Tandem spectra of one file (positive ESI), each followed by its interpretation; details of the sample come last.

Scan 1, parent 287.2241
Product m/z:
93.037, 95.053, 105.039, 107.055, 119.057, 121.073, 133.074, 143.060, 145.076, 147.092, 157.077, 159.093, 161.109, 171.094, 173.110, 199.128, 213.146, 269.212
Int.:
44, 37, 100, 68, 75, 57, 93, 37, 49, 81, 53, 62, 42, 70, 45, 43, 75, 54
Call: Mass differences fit H2O to 269.212. Small ions: 145.076 C9H9N2+, 143.060 C9H7N2+. Observed at 7.3 min.

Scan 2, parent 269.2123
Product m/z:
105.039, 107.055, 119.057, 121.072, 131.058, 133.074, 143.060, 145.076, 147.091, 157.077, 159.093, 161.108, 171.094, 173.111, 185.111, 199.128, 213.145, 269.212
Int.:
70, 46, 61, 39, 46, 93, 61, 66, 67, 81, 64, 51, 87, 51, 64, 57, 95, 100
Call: No confident match or formula. Observed at 7.3 min.

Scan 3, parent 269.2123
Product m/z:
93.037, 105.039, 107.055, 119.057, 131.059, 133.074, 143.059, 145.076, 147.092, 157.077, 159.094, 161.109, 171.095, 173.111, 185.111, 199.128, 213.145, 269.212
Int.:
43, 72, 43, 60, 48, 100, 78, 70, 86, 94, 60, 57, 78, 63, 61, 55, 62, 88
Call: Unassigned. Observed at 7.3 min.

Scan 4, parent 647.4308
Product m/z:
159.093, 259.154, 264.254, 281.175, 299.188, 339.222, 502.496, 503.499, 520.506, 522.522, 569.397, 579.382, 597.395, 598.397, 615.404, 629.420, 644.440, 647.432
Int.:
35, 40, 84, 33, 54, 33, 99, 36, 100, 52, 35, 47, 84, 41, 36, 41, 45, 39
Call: Mass differences fit H2O to 629.420, CH4O to 615.404. Observed at 7.4 min.

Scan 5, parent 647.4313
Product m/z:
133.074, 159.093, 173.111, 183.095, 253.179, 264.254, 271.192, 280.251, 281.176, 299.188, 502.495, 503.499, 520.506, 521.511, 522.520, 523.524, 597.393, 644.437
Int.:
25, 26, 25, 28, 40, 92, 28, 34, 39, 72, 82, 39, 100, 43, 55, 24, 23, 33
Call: Unassigned. Observed at 7.4 min.

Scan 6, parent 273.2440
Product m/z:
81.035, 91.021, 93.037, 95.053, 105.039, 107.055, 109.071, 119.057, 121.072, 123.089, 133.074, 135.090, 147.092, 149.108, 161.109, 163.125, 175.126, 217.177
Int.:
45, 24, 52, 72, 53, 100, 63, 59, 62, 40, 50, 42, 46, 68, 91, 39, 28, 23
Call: Unassigned. Observed at 7.4 min.

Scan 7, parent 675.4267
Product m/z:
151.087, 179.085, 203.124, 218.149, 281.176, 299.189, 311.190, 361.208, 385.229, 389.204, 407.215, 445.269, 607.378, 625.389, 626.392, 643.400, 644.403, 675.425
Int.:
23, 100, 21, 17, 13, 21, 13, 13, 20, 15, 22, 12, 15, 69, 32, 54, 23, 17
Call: Mass differences fit CH4O to 643.400. Observed at 7.5 min.

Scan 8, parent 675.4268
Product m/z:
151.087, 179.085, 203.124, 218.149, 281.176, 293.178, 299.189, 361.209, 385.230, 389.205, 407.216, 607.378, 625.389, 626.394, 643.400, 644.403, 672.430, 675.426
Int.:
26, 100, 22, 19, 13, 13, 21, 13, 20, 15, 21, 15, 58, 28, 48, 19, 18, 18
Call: Mass differences fit CH4O to 643.400. Observed at 7.5 min.

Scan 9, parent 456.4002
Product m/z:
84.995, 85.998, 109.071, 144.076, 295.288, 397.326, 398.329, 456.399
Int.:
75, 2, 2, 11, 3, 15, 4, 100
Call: Mass differences fit C3H9N to 397.326. Small ions: 144.076 C5H10N3O2+. Observed at 7.5 min.

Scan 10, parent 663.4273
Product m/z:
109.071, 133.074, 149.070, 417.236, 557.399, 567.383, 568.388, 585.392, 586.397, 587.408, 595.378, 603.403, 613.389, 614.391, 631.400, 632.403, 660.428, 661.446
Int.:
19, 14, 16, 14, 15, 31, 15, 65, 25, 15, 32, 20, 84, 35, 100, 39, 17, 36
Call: Likely formula C41H58O7 ([M+H]+, ion C41H59O7+). Observed at 7.6 min.

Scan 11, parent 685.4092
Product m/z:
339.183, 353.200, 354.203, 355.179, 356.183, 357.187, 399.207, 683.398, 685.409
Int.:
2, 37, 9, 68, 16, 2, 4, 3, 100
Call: Ion formula probably C41H58NaO7+. This ion alone may not settle the call. Observed at 7.6 min.

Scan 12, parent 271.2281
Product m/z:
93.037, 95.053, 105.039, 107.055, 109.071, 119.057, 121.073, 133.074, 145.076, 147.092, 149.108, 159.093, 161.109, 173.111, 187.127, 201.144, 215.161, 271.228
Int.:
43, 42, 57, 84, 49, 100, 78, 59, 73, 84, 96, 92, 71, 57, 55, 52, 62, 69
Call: No annotation. Observed at 7.6 min.

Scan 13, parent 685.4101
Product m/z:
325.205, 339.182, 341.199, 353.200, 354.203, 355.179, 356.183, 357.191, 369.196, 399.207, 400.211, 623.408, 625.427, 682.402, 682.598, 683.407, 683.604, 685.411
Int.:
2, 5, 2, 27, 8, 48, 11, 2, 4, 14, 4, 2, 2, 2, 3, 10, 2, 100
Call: Ion formula probably C41H58NaO7+. This ion alone may not settle the call. Observed at 7.6 min.

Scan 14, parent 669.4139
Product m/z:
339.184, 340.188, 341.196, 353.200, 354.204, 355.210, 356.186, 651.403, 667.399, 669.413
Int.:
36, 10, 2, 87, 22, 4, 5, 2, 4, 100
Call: Unassigned. Observed at 7.6 min.

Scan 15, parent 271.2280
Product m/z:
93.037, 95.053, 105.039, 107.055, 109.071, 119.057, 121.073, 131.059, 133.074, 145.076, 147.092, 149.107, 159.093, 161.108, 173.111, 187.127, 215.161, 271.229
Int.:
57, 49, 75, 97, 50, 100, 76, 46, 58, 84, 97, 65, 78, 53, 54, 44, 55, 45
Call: No annotation. Observed at 7.7 min.

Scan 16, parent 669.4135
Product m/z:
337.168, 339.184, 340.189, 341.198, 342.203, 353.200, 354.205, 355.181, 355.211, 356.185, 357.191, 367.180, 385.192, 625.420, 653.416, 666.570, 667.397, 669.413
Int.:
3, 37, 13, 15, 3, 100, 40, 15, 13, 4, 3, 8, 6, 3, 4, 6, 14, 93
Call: Candidate ion formulas, none certain: C38H57N2O8+ (90% of fragment height). Observed at 7.7 min.

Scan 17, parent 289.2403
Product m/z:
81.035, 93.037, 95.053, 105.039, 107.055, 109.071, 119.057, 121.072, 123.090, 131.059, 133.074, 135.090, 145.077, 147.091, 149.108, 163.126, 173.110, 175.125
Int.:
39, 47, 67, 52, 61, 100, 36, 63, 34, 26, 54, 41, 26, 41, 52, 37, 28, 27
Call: Small ions: 149.108 C9H13N2+. Observed at 7.8 min.

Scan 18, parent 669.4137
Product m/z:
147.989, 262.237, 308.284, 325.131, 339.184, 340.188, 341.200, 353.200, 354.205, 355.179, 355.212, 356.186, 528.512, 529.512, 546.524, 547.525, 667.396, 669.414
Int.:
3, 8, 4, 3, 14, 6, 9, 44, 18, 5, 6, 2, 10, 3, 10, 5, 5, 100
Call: Candidate ion formulas, none certain: C38H57N2O8+ (70% of fragment height). Observed at 7.9 min.

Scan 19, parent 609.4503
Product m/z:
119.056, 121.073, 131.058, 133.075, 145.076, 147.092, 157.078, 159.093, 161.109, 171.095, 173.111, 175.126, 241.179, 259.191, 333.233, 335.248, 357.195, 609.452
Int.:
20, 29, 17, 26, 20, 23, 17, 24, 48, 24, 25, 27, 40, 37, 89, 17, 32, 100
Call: Small ions: 145.076 C9H9N2+. Observed at 8.0 min.

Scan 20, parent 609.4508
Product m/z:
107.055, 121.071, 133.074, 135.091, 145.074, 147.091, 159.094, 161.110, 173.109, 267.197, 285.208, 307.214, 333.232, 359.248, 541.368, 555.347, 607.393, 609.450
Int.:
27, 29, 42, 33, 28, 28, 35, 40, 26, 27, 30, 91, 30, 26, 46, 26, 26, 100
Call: Not annotated. Observed at 8.0 min.

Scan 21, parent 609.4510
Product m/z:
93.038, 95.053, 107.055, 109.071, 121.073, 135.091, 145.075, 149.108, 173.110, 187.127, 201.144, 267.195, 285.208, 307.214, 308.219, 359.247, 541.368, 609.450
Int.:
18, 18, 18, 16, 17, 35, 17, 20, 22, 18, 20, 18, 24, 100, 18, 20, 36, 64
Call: Small ions: 149.108 C9H13N2+. Observed at 8.0 min.

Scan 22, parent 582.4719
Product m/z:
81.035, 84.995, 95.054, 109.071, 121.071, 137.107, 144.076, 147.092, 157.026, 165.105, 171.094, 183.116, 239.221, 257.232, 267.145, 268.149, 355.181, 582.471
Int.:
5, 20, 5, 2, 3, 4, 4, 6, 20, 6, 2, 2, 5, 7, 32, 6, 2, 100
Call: Unknown. Observed at 8.0 min.

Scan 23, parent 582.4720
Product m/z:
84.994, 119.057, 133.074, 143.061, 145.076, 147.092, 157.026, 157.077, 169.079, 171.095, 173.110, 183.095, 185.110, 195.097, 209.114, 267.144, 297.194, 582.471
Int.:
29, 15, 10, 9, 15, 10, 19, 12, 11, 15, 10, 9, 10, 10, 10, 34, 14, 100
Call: Small ions: 157.077 C10H9N2+, 145.076 C9H9N2+, 143.061 C9H7N2+. Observed at 8.1 min.

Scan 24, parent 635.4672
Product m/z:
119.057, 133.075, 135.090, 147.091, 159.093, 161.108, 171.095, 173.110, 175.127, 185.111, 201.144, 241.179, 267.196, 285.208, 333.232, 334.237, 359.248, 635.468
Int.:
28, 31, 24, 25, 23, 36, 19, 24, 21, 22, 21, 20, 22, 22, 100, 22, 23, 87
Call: Unknown. Observed at 8.2 min.

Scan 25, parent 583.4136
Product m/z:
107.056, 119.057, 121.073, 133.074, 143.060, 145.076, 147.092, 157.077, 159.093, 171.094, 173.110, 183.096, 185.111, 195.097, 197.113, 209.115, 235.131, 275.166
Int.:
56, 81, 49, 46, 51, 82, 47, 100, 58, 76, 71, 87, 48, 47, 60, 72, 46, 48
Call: Small ions: 145.076 C9H9N2+, 143.060 C9H7N2+. Observed at 8.2 min.

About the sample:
Organism: Sarcophyton glaucum
Acquired on: maXis
Genotype: clade F
Extract: dichloromethane-methanol (1:1)
Method: C18 reverse phase, ESI positive, maXis
Latitude and longitude as deposited: 7.27 N, 134.53 E
Material: soft coral tissue, dried
Data set: Sarcophyton coral samples from Palau
